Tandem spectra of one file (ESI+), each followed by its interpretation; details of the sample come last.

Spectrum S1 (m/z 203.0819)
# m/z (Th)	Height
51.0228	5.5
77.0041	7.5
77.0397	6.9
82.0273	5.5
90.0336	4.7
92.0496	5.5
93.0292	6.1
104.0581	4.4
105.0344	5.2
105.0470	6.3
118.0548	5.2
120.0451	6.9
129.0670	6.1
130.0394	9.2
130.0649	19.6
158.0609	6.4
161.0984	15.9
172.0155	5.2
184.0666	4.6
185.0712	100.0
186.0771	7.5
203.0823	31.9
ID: [M+H]+ of C11H10N2O2; best candidate, uncertain: Vasicinone, O=c1c2ccccc2nc2n1CCC2O. This scan alone may not settle the call. Retention time: 13.3 min.
Chance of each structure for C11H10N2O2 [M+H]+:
  Vasicinone, O=c1c2ccccc2nc2n1CCC2O (0.54)
  not listed (0.46)
Peak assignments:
  203.0823 = C11H11N2O2+ precursor
  185.0712 = C11H9N2O+ (H2O lost)
  158.0609 = C10H8NO+ (CH3NO lost)
  130.0649 = C9H8N+ (C2H3NO2 lost)
  120.0451 = C7H6NO+ (C4H5NO lost)
  105.0344 = C7H5O+ (C4H6N2O lost)
  92.0496 = C6H6N+
  90.0336 = C6H4N+
  77.0397 = C6H5+
  51.0228 = C4H3+

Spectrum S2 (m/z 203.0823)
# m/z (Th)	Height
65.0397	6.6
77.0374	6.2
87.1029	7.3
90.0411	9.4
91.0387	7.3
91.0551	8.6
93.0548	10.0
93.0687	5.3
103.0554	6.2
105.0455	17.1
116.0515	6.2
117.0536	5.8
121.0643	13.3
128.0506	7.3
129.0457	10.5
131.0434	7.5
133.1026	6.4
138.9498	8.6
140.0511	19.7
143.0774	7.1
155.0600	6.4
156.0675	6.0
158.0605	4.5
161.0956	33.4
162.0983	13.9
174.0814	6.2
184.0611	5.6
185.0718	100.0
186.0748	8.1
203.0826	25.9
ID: [M+H]+ of C11H10N2O2; best candidate, uncertain: Vasicinone, O=c1c2ccccc2nc2n1CCC2O. Retention time: 13.3 min.
Chance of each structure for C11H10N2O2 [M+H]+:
  Vasicinone, O=c1c2ccccc2nc2n1CCC2O (0.61)
  not listed (0.39)
Peak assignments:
  203.0826 = C11H11N2O2+ precursor
  185.0718 = C11H9N2O+ (H2O lost)
  158.0605 = C10H8NO+ (CH3NO lost)
  155.0600 = C10H7N2+ (CH4O2 lost)
  129.0457 = C8H5N2+ (C3H6O2 lost)
  128.0506 = C9H6N+ (C2H5NO2 lost)
  121.0643 = C8H9O+ (C3H2N2O lost)
  105.0455 = C6H5N2+ (C5H6O2 lost)
  91.0551 = C7H7+

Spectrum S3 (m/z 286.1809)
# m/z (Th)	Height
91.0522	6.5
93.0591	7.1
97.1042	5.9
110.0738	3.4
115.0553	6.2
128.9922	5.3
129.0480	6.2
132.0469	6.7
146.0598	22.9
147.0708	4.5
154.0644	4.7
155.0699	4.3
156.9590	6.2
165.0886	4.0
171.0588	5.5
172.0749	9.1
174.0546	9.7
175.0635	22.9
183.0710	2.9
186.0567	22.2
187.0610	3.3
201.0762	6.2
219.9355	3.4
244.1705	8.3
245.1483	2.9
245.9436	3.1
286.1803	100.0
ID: Ion formula probably C18H24NO2+. Retention time: 13.4 min.

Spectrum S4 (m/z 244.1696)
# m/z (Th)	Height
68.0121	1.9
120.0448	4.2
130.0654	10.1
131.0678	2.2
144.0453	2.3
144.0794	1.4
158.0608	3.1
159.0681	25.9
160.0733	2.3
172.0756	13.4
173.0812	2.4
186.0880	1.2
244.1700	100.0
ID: [M+H]+ of C16H21NO; probably HHQ, CCCCCCCc1cc(=O)c2ccccc2[nH]1 or a near isomer. Class: Quinolines and derivatives. Retention time: 13.3 min.
Chance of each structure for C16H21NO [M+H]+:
  HHQ, CCCCCCCc1cc(=O)c2ccccc2[nH]1 (0.48)
  not listed (0.52)
Peak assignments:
  244.1700 = C16H22NO+ precursor
  172.0756 = C11H10NO+ (C5H12 lost)
  159.0681 = C10H9NO+•
  158.0608 = C10H8NO+ (C6H14 lost)
  144.0453 = C9H6NO+
  130.0654 = C9H8N+
  120.0448 = C7H6NO+

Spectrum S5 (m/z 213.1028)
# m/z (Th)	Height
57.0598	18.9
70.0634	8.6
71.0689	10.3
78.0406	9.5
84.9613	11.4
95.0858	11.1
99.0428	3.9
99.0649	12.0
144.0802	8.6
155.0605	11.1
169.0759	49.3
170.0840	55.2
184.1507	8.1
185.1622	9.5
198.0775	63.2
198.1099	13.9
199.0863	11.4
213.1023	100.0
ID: Composition C13H13N2O+; not identified further. This scan alone may not settle the call. Retention time: 13.3 min.

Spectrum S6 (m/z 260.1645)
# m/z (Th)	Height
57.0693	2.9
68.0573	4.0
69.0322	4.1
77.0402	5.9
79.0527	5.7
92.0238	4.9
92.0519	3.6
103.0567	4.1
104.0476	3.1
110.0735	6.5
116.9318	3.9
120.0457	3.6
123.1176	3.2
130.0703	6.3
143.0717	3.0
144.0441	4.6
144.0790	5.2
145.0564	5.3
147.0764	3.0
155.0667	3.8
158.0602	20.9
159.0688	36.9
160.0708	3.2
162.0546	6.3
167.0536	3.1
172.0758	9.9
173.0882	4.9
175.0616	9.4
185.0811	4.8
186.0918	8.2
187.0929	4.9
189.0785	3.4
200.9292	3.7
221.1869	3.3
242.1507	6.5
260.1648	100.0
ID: C16H22NO2+; most likely C16H21NO2 as [M+H]+. No structure assigned. Class: Quinolines and derivatives. Retention time: 13.4 min.
Chance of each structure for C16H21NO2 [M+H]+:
  2-(7-hydroxyheptyl)-1H-quinolin-4-one, O=c1cc(CCCCCCCO)[nH]c2ccccc12 (0.10)
  not listed (0.90)
Peak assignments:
  260.1648 = C16H22NO2+ precursor
  186.0918 = C12H12NO+ (C4H10O lost)
  172.0758 = C11H10NO+ (C5H12O lost)
  162.0546 = C9H8NO2+ (C7H14 lost)
  159.0688 = C10H9NO+•
  158.0602 = C10H8NO+
  144.0441 = C9H6NO+
  123.1176 = C9H15+
  57.0693 = C4H9+

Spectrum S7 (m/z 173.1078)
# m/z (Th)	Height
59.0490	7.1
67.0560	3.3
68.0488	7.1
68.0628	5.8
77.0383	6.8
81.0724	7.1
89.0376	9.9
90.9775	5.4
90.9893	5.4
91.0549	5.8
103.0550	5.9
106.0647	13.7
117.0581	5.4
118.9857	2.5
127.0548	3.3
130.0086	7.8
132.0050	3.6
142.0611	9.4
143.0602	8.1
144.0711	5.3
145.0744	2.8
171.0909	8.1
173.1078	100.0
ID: Ion formula probably C11H13N2+. Retention time: 13.3 min.

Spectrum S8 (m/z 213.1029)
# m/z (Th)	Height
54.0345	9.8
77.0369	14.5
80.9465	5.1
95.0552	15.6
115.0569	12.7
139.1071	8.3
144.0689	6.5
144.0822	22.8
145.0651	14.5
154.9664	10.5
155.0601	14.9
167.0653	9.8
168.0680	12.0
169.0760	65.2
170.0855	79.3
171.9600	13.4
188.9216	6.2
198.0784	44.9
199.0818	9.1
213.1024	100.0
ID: Composition C13H13N2O+; not identified further. This scan alone may not settle the call. Retention time: 13.3 min.

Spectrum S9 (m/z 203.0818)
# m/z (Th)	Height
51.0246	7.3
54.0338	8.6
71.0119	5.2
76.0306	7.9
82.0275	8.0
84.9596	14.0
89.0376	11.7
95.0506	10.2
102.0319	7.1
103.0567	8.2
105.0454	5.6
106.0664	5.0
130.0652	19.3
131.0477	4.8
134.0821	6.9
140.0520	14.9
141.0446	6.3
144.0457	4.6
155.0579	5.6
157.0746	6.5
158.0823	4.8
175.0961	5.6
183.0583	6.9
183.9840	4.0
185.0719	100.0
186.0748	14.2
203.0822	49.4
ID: [M+H]+ of C11H10N2O2; best candidate, uncertain: Vasicinone, O=c1c2ccccc2nc2n1CCC2O. Retention time: 13.4 min.
Chance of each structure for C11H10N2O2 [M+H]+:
  Vasicinone, O=c1c2ccccc2nc2n1CCC2O (0.61)
  not listed (0.39)
Peak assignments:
  203.0822 = C11H11N2O2+ precursor
  185.0719 = C11H9N2O+ (H2O lost)
  141.0446 = C9H5N2+ (C2H6O2 lost)
  130.0652 = C9H8N+ (C2H3NO2 lost)
  105.0454 = C6H5N2+ (C5H6O2 lost)
  71.0119 = C3H3O2+
  54.0338 = C3H4N+

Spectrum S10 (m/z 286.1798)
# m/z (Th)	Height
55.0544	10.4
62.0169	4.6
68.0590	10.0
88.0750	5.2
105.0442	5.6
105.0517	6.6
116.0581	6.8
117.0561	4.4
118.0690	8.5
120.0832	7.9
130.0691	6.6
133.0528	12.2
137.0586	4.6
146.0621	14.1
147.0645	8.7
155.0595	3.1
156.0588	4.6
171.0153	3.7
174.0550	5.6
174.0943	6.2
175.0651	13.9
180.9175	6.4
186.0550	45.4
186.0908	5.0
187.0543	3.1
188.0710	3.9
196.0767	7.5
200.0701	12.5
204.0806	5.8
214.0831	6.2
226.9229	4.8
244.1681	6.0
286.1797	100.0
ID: C18H24NO2+; most likely C18H23NO2 as [M+H]+. No structure assigned. Retention time: 13.4 min.

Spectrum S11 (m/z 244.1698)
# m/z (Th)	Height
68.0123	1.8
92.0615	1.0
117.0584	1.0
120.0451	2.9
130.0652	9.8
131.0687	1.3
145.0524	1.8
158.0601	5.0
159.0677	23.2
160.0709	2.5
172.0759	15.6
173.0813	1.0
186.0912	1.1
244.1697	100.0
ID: [M+H]+ of C16H21NO; probably HHQ, CCCCCCCc1cc(=O)c2ccccc2[nH]1 or a near isomer. Retention time: 13.3 min.
Chance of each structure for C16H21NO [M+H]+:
  HHQ, CCCCCCCc1cc(=O)c2ccccc2[nH]1 (0.43)
  not listed (0.57)
Peak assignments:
  244.1697 = C16H22NO+ precursor
  186.0912 = C12H12NO+ (C4H10 lost)
  172.0759 = C11H10NO+ (C5H12 lost)
  159.0677 = C10H9NO+•
  158.0601 = C10H8NO+ (C6H14 lost)
  130.0652 = C9H8N+
  120.0451 = C7H6NO+
  68.0123 = C3H2NO+

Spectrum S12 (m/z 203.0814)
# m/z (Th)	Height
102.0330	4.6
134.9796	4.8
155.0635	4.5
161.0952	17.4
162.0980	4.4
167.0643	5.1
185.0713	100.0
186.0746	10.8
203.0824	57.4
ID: [M+H]+ of C11H10N2O2; best candidate, uncertain: Vasicinone, O=c1c2ccccc2nc2n1CCC2O. Retention time: 13.3 min.
Chance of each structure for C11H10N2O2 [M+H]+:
  Vasicinone, O=c1c2ccccc2nc2n1CCC2O (0.61)
  not listed (0.39)
Peak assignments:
  203.0824 = C11H11N2O2+ precursor
  185.0713 = C11H9N2O+ (H2O lost)
  102.0330 = C7H4N+

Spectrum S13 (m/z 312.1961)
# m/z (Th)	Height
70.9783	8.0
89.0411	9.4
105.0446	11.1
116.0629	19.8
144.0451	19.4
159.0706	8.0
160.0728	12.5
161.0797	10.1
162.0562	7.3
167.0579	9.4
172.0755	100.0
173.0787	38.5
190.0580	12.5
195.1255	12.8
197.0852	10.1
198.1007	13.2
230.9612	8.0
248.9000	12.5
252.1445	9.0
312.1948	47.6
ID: Ion formula probably C20H26NO2+. Retention time: 13.3 min.
Chance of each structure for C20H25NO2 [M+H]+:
  CJ-13, CC(C)=CCCC(C)(O)C=Cc1cc(=O)c2ccccc2n1C (0.23)
  not listed (0.77)
Peak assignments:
  312.1948 = C20H26NO2+ precursor
  195.1255 = C11H17NO2+•
  172.0755 = C11H10NO+
  144.0451 = C9H6NO+
  116.0629 = C9H8+•

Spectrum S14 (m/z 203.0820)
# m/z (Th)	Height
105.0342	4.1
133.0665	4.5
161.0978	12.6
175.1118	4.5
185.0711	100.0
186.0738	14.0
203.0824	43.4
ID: [M+H]+ of C11H10N2O2; best candidate, uncertain: Vasicinone, O=c1c2ccccc2nc2n1CCC2O. Class: Diazanaphthalenes. Retention time: 13.3 min.
Chance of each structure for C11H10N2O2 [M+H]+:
  Vasicinone, O=c1c2ccccc2nc2n1CCC2O (0.63)
  not listed (0.37)
Peak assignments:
  203.0824 = C11H11N2O2+ precursor
  185.0711 = C11H9N2O+ (H2O lost)
  105.0342 = C7H5O+ (C4H6N2O lost)

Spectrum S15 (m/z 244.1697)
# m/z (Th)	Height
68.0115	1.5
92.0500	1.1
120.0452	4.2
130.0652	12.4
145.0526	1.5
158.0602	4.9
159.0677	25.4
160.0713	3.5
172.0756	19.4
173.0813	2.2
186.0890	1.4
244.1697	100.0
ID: [M+H]+ of C16H21NO; probably HHQ, CCCCCCCc1cc(=O)c2ccccc2[nH]1 or a near isomer. Retention time: 13.3 min.
Chance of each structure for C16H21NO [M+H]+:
  HHQ, CCCCCCCc1cc(=O)c2ccccc2[nH]1 (0.43)
  not listed (0.57)
Peak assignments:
  244.1697 = C16H22NO+ precursor
  172.0756 = C11H10NO+ (C5H12 lost)
  159.0677 = C10H9NO+•
  158.0602 = C10H8NO+ (C6H14 lost)
  130.0652 = C9H8N+
  120.0452 = C7H6NO+
  92.0500 = C6H6N+

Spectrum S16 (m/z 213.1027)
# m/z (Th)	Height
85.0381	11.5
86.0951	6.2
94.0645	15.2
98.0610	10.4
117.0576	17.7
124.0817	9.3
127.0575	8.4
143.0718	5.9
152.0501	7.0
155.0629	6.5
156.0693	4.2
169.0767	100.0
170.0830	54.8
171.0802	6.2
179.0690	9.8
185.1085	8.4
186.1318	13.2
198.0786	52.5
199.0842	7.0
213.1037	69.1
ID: C13H13N2O+; most likely C13H12N2O as [M+H]+. No structure assigned. This scan alone may not settle the call. Retention time: 13.4 min.
Chance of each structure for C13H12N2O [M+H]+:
  6-Methoxyharman, COc1ccc2[nH]c3c(C)nccc3c2c1 (0.42)
  Harmine, COc1ccc2c(c1)[nH]c1c(C)nccc12 (0.22)
  7-methoxy-1-methyl-2H-pyrido[3,4-b]indole, COc1ccc2c3cc[nH]c(C)c-3nc2c1 (0.03)
  not listed (0.33)
Peak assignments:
  213.1037 = C13H13N2O+ precursor
  198.0786 = C12H10N2O+•
  185.1085 = C12H13N2+ (CO lost)
  169.0767 = C11H9N2+ (C2H4O lost)
  152.0501 = C11H6N+ (C2H7NO lost)
  117.0576 = C8H7N+•
  98.0610 = C5H8NO+
  94.0645 = C6H8N+

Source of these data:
Species: Pseudomonas aeruginosa
MS platform: timsTOF Pro
Time: grown to OD600 about 2
Strain: isolate Psae1837
Medium: LB medium
Material: bacterial cell pellet
Method: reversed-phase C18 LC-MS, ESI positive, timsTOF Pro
Extract: methanol
Study: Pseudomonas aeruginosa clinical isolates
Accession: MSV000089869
